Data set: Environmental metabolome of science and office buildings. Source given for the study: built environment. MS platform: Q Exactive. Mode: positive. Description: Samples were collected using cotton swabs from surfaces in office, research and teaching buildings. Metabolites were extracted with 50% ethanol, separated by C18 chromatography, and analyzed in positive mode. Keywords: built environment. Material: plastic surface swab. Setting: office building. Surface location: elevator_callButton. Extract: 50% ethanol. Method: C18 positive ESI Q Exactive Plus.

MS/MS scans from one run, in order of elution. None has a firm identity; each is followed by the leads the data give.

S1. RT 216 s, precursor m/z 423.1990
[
99.044, 4 <C5H7O2+>
109.065, 4 <C7H9O+>
123.042, 4 <C5H8NaO2+>
167.070, 9 <C9H11O3+>
181.049, 6 <C9H9O4+>
208.073, 4 <C11H12O4+•>
251.125, 8 <C12H20NaO4+>
267.120, 5 <C12H20NaO5+>
405.184, 12
423.198, 100 <C20H32NaO8+ precursor>
]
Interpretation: Likely formula C20H32O8 ([M+Na]+, ion C20H32NaO8+). A better scan would help confirm this. Confidence 0.75.

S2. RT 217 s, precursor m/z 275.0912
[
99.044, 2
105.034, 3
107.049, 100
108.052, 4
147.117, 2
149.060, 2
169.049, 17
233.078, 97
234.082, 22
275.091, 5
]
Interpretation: [M+H]+ of C15H14O5, probably phloretin, O=C(CCc1ccc(O)cc1)c1c(O)cc(O)cc1O. Some main peaks are unassigned, so the spectrum may be mixed.

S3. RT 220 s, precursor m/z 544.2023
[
153.054, 4 <C8H9O3+>
155.070, 4
181.049, 100 <C9H9O4+>
182.053, 5
185.081, 22 <C9H13O4+>
199.060, 10 <C9H11O5+>
325.091, 7 <C15H17O8+>
343.102, 7 <C15H19O9+>
]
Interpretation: Tentatively COc1cc(C(=O)OCC2OC(Oc3cc(OC)c(OC)c(OC)c3)C(O)C(O)C2O)cc(OC)c1O or a related isomer (C24H30O13, [M+NH4]+). Class: Tannins. Confidence 0.53.
Ranked candidates for C24H30O13 [M+NH4]+: COc1cc(C(=O)OCC2OC(Oc3cc(OC)c(OC)c(OC)c3)C(O)C(O)C2O)cc(OC)c1O 0.38 | other 0.62

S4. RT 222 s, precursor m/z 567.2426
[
149.096, 6 <C10H13O+>
181.049, 100 <C9H9O4+>
182.053, 5
184.073, 4
189.127, 5 <C13H17O+>
199.060, 8 <C9H11O5+>
207.138, 11 <C13H19O2+>
325.092, 6 <C15H17O8+>
343.103, 6 <C15H19O9+>
549.310, 9
]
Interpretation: Tentative composition C28H39O12+. Confidence 0.83.

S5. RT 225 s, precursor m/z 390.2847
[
57.070, 10 <C4H9+>
59.049, 12 <C3H7O+>
71.086, 16 <C5H11+>
99.044, 12 <C5H7O2+>
125.096, 12
149.023, 100 <C8H5O3+>
167.034, 15 <C8H7O4+>
291.195, 14 <C18H27O3+ loss of C2H13NO3>
309.206, 20 <C18H29O4+ loss of C2H11NO2>
327.217, 11 <C18H31O5+ loss of C2H9NO>
]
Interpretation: The ion is C20H40NO6+. A better scan would help confirm this. Confidence 0.91.

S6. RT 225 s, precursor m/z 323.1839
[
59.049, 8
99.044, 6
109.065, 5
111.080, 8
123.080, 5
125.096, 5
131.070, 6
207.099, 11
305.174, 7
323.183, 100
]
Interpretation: Mass differences fit H2O to 305.174. Fragments with one fitting formula: 131.070 C6H11O3+, 123.080 C8H11O+, 111.080 C7H11O+, 109.065 C7H9O+, 99.044 C5H7O2+, 59.049 C3H7O+. No formula scored well. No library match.

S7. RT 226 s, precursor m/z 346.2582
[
59.049, 90 <C3H7O+>
99.044, 88 <C5H7O2+>
107.085, 64 <C8H11+>
127.075, 75 <C7H11O2+>
143.107, 69 <C8H15O2+>
153.091, 63 <C9H13O2+>
193.159, 65
275.200, 76 <C18H27O2+ loss of H9NO3>
293.211, 100 <C18H29O3+ loss of 2 H2O + NH3>
311.222, 63 <C18H31O4+ loss of H2O + NH3>
]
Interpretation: Likely formula C18H32O5 ([M+NH4]+, ion C18H36NO5+). Confidence 0.87.

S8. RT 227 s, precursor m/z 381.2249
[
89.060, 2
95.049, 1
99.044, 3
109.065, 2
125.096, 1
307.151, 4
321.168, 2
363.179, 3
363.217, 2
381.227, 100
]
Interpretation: Fragments with one fitting formula: 109.065 C7H9O+, 99.044 C5H7O2+, 95.049 C6H7O+, 89.060 C4H9O2+. Often a marker: 89.060 (polyethylene glycol unit); isomers are possible. No formula scored well. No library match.

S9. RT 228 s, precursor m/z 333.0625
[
99.044, 5 <C5H7O2+>
109.065, 3 <C7H9O+>
137.060, 18 <C8H9O2+>
149.060, 15 <C9H9O2+>
151.075, 3 <C9H11O2+>
167.070, 19 <C9H11O3+>
181.085, 4 <C10H13O3+>
288.099, 5
301.107, 4
333.063, 100 <C12H14N4NaO4S+ precursor>
]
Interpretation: [M+Na]+ of C12H14N4O4S, probably Sulfadimethoxine, COc1cc(NS(=O)(=O)c2ccc(N)cc2)nc(OC)n1. Another ion of the same compound would help confirm this. Confidence 0.72.

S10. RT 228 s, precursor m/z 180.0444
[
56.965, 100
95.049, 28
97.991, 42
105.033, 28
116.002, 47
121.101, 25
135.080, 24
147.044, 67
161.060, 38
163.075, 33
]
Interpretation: No formula scored well. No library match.

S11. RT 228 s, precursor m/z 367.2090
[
167.068, 3 <C7H12NaO3+>
233.114, 3 <C12H18NaO3+>
251.125, 56 <C12H20NaO4+>
252.129, 4
265.141, 3 <C13H22NaO4+>
291.157, 5 <C15H24NaO4+ loss of C3H8O2>
293.136, 7 <C14H22NaO5+ loss of C4H10O>
309.167, 14 <C15H26NaO5+ loss of C3H6O>
349.199, 10 <C18H30NaO5+ loss of H2O>
367.209, 100 <C18H32NaO6+ precursor>
]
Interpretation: Likely formula C18H32O6 ([M+Na]+, ion C18H32NaO6+). Confidence 0.87.

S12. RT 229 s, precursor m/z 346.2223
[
59.049, 58 <C3H7O+>
71.049, 32 <C4H7O+>
99.044, 45 <C5H7O2+>
107.085, 66 <C8H11+>
125.096, 100
127.075, 34 <C7H11O2+>
143.107, 89 <C8H15O2+>
153.091, 31 <C9H13O2+>
211.133, 37 <C12H19O3+>
293.211, 44
]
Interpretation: Likely formula C17H28O6 ([M+NH4]+, ion C17H32NO6+). Confidence 0.84.

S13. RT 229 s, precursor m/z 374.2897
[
99.044, 19 <C5H7O2+>
123.080, 11 <C8H11O+>
125.096, 10
153.091, 12 <C9H13O2+>
193.159, 11 <C13H21O+>
211.133, 28
275.200, 31 <C18H27O2+ loss of C2H13NO3>
293.210, 28 <C18H29O3+ loss of C2H11NO2>
333.062, 100
334.066, 13
]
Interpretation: Likely formula C20H36O5 ([M+NH4]+, ion C20H40NO5+). A better scan would help confirm this. Confidence 0.81.

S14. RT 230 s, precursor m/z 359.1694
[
55.055, 33 <C4H7+>
83.085, 99 <C6H11+>
101.060, 70 <C5H9O2+>
102.091, 59
111.044, 70 <C6H7O2+>
111.080, 60 <C7H11O+>
129.055, 57 <C6H9O3+>
175.096, 84 <C8H15O4+>
213.112, 41 <C11H17O4+>
359.171, 100 <C17H27O8+ precursor>
]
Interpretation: Tentative composition C17H27O8+. Confidence 0.78.

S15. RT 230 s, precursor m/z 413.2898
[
85.065, 25 <C5H9O+>
99.044, 33 <C5H7O2+>
99.080, 22 <C6H11O+>
107.085, 29 <C8H11+>
123.080, 30 <C8H11O+>
125.096, 100
127.112, 34 <C8H15O+>
155.106, 30 <C9H15O2+>
359.258, 26 <C23H35O3+ loss of 3 H2O>
377.270, 26
]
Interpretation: Tentative composition C23H41O6+. Confidence 0.64.

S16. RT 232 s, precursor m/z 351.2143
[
99.044, 1 <C5H7O2+>
109.065, 1 <C7H9O+>
123.080, 1 <C8H11O+>
235.094, 3 <C11H16NaO4+>
251.125, 1 <C12H20NaO4+>
293.136, 1 <C14H22NaO5+ loss of C4H10>
293.172, 2 <C15H26NaO4+ loss of C3H6O>
333.167, 1
333.204, 3 <C18H30NaO4+ loss of H2O>
351.214, 100 <C18H32NaO5+ precursor>
]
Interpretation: Tentative composition C18H32NaO5+. Confidence 0.81.

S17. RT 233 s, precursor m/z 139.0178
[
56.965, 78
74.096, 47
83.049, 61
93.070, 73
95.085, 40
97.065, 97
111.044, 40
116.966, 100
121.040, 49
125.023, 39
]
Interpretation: No formula scored well. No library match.

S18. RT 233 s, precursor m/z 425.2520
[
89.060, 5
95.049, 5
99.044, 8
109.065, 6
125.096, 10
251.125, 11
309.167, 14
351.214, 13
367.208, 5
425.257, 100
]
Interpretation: Fragments with one fitting formula: 109.065 C7H9O+, 99.044 C5H7O2+, 95.049 C6H7O+, 89.060 C4H9O2+. Often a marker: 89.060 (polyethylene glycol unit); isomers are possible. Ranked ion formulas (unconfirmed): C21H38NaO7+ 0.14. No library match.

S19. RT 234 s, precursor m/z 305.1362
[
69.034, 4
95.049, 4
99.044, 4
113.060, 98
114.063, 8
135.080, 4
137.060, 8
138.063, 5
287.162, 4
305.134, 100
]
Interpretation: Fragments with one fitting formula: 137.060 C8H9O2+, 113.060 C6H9O2+. Ranked ion formulas (unconfirmed): C15H22NaO5+ 0.08. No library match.

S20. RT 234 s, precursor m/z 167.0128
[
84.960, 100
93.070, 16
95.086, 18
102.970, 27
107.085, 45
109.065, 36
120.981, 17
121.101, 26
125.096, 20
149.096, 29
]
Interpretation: Reads as inorganic or metal-containing ion. A better scan would help confirm this. Confidence 0.78.

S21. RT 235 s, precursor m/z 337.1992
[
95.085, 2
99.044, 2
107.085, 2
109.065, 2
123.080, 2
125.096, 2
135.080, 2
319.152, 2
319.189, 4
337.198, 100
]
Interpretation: Mass differences fit H2O to 319.189. Fragments with one fitting formula: 135.080 C9H11O+, 123.080 C8H11O+, 109.065 C7H9O+, 107.085 C8H11+, 99.044 C5H7O2+, 95.085 C7H11+. Ranked ion formulas (unconfirmed): C17H30NaO5+ 0.19. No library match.

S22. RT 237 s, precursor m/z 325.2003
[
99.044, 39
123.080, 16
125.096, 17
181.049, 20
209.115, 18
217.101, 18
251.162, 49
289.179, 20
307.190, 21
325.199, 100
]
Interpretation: Mass differences fit H2O to 307.190, 2 H2O to 289.179. Fragments with one fitting formula: 123.080 C8H11O+, 99.044 C5H7O2+. No formula scored well. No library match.

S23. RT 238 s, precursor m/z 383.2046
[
99.044, 13 <C5H7O2+>
123.042, 42 <C5H8NaO2+>
167.068, 10 <C7H12NaO3+>
251.125, 31 <C12H20NaO4+>
265.141, 6 <C13H22NaO4+>
267.120, 15 <C12H20NaO5+>
293.136, 7 <C14H22NaO5+ loss of C4H10O2>
311.146, 6 <C14H24NaO6+ loss of C4H8O>
365.194, 14 <C18H30NaO6+ loss of H2O>
383.203, 100 <C18H32NaO7+ precursor>
]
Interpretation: Tentative composition C18H32NaO7+. Another ion of the same compound would help confirm this. Confidence 0.76.

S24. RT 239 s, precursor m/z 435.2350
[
99.044, 4 <C5H7O2+>
167.070, 10 <C9H11O3+>
181.049, 8 <C9H9O4+>
209.081, 3 <C11H13O4+>
233.081, 4 <C13H13O4+>
251.125, 6 <C12H20NaO4+>
377.230, 8 <C20H34NaO5+ loss of C2H2O2>
417.220, 3
417.262, 8
435.234, 100 <C22H36NaO7+ precursor>
]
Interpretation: Tentative composition C22H36NaO7+. Confidence 0.56.

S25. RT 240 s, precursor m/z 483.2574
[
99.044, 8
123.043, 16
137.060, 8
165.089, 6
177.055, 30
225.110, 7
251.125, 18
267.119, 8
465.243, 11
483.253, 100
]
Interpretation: Fragments with one fitting formula: 99.044 C5H7O2+. No formula scored well. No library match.

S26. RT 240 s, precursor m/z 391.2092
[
57.070, 6 <C4H9+>
71.086, 9 <C5H11+>
99.044, 3 <C5H7O2+>
149.023, 54 <C8H5O3+>
150.027, 2
167.034, 7 <C8H7O4+>
333.167, 4 <C17H26NaO5+ loss of C3H6O>
349.198, 4 <C18H30NaO5+ loss of C2H2O>
373.199, 10 <C20H30NaO5+ loss of H2O>
391.210, 100 <C20H32NaO6+ precursor>
]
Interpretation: Tentative composition C20H32NaO6+. Confidence 0.67.

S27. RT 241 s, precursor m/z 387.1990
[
99.044, 8 <C5H7O2+>
109.065, 6 <C7H9O+>
137.060, 12 <C8H9O2+>
153.091, 6 <C9H13O2+>
165.091, 6 <C10H13O2+>
167.070, 9 <C9H11O3+>
181.049, 5 <C9H9O4+>
183.102, 6 <C10H15O3+>
357.132, 7
387.199, 100 <C17H32NaO8+ precursor>
]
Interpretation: Tentative composition C17H32NaO8+. Another ion of the same compound would help confirm this. Confidence 0.67.

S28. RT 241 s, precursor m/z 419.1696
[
99.044, 19 <C5H7O2+>
139.075, 16 <C8H11O2+>
167.070, 66 <C9H11O3+>
181.049, 16 <C9H9O4+>
205.086, 15 <C12H13O3+>
217.086, 17 <C13H13O3+>
315.086, 46 <C17H15O6+>
330.109, 100 <C18H18O6+•>
331.114, 18
401.231, 23
]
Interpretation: [M+H]+ of C22H26O8; best candidate, uncertain: syringaresinol, COc1cc(C2OCC3C(c4cc(OC)c(O)c(OC)c4)OCC23)cc(OC)c1O. Confidence 0.59.
Ranked candidates for C22H26O8 [M+H]+: syringaresinol, COc1cc(C2OCC3C(c4cc(OC)c(O)c(OC)c4)OCC23)cc(OC)c1O 0.59 | COc1cc(O)cc(OC)c1C1OCC2C(c3c(OC)cc(O)cc3OC)OCC12 0.03 | other 0.38

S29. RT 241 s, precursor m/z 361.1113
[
59.049, 15 <C3H7O+>
99.044, 11 <C5H7O2+>
107.049, 17 <C7H7O+>
107.085, 9 <C8H11+>
109.065, 8 <C7H9O+>
125.096, 12
163.075, 9 <C10H11O2+>
167.070, 31 <C9H11O3+>
181.049, 100 <C9H9O4+>
189.091, 12 <C12H13O2+>
]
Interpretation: Likely formula C15H20O10 ([M+H]+, ion C15H21O10+). Confidence 0.78.
Ranked candidates for C15H20O10 [M+H]+: COc1cc(C(=O)OCC2OC(O)C(O)C(O)C2O)cc(OC)c1O 0.25 | Benzoic acid + 1O, 2MeO, O-Hex, COc1cc(C(=O)OC2OC(CO)C(O)C(O)C2O)cc(OC)c1O 0.04 | other 0.71

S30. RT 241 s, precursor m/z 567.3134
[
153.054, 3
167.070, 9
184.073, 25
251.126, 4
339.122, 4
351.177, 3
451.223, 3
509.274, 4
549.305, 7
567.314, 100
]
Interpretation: Fragments with one fitting formula: 153.054 C8H9O3+. No formula scored well. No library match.
